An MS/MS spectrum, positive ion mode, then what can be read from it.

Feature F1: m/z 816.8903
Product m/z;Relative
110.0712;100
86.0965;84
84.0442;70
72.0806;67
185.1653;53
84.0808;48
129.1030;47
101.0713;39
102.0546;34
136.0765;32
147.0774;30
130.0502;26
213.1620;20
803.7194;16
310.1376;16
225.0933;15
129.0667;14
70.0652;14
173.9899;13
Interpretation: By mass alone: 130.0502 C5H8NO3+, 110.0712 C5H8N3+, 102.0546 C4H8NO2+, 101.0713 C4H9N2O+, 86.0965 C5H12N+, 84.0808 C5H10N+, 84.0442 C4H6NO+, 72.0806 C4H10N+, 70.0652 C4H8N+. Possible markers: 110.0712 (histidine immonium), 86.0965 (leucine or isoleucine immonium), 84.0808 (lysine or pipecolate immonium). RT 314 s. CE 32.

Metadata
Mass spectrometer: Thermo Q Exactive HF-X Orbitrap
Run type: pooled QC
Run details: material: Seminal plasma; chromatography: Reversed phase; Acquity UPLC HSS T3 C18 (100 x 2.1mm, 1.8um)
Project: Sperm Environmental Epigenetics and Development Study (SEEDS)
